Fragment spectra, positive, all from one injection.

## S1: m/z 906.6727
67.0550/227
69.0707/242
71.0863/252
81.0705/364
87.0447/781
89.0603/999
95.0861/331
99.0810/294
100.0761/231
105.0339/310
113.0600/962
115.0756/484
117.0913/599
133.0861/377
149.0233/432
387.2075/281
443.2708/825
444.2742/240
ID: Small ions: 89.0603 C4H9O2+, 87.0447 C4H7O2+, 81.0705 C6H9+, 71.0863 C5H11+, 69.0707 C5H9+, 67.0550 C5H7+. Often a marker: 89.0603 (polyethylene glycol unit); isomers are possible. Formula: undetermined. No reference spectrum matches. It comes off at 44.6 min.

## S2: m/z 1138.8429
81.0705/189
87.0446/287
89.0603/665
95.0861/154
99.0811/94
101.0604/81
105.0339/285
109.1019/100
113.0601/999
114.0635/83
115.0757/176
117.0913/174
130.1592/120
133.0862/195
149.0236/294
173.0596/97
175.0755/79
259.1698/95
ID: Small ions: 130.1592 C8H20N+, 89.0603 C4H9O2+, 87.0446 C4H7O2+, 81.0705 C6H9+. Often a marker: 89.0603 (polyethylene glycol unit); isomers are possible. Formula: undetermined. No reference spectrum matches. It comes off at 44.6 min.

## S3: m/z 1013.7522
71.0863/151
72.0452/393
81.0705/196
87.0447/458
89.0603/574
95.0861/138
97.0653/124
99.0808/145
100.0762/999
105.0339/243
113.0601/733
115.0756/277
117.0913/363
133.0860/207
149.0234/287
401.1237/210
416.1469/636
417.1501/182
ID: Small ions: 89.0603 C4H9O2+, 87.0447 C4H7O2+, 81.0705 C6H9+, 72.0452 C3H6NO+, 71.0863 C5H11+. Often a marker: 89.0603 (polyethylene glycol unit); isomers are possible. Formula: undetermined. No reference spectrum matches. It comes off at 44.7 min.

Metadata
Sample origin: Theonella swinhoei
Acquired on: Q Exactive
Strain: yellow chemotype
Project: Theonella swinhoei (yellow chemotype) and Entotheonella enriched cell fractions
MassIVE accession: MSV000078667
